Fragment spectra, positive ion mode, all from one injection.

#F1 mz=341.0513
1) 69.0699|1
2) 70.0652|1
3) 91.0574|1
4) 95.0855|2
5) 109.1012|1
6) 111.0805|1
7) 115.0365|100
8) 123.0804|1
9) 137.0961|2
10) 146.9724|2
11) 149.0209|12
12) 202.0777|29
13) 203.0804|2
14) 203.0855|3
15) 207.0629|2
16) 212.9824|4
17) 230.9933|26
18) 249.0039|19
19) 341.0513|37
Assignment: Tentatively O=S(=O)(O)CC1OC(OCC(O)CO)C(O)C(O)C1O or a related isomer (C9H18O10S, [M+Na]+). Class: Glycerolipids. RT = 51 s.
Peaks:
m/z 115.0365 C3H8NaO3+
m/z 249.0039 C6H10NaO7S+
m/z 341.0513 C9H18NaO10S+ precursor
Candidates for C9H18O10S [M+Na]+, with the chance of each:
O=S(=O)(O)CC1OC(OCC(O)CO)C(O)C(O)C1O (0.60)
O=S(=O)(O)CC1OC(OC(CO)CO)C(O)C(O)C1O (0.13)
something else (0.27)

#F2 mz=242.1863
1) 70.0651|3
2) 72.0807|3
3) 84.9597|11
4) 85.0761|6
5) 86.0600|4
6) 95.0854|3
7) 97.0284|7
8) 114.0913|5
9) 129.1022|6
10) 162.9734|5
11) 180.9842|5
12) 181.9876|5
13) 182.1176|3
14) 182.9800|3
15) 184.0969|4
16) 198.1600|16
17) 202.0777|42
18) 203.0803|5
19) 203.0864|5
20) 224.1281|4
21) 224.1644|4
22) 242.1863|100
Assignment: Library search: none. No formula scored well. Fragments with one fitting formula: 129.1022 C6H13N2O+, 114.0913 C6H12NO+, 97.0284 C5H5O2+, 95.0854 C7H11+, 86.0600 C4H8NO+, 85.0761 C4H9N2+, 72.0807 C4H10N+, 70.0651 C4H8N+. RT = 51 s

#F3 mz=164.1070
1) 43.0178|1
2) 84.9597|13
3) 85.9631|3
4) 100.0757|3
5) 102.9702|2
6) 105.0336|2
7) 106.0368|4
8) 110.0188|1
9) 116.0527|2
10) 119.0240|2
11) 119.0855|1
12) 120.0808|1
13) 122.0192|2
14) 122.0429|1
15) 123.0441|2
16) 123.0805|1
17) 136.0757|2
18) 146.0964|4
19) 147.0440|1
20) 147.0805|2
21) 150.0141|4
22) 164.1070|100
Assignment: Ion C10H14NO+, likely [M+H]+ of C10H13NO; structure open. RT = 51 s

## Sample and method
Source given for the study: environmental samples
Preparation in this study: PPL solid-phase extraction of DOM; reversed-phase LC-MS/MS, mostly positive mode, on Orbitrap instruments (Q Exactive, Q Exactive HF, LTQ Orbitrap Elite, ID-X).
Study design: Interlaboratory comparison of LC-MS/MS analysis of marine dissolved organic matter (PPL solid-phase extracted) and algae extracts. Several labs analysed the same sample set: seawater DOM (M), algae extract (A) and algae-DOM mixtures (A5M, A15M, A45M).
Extract: PPL solid-phase extraction
Material: algae extract
Method: laboratory 19
Data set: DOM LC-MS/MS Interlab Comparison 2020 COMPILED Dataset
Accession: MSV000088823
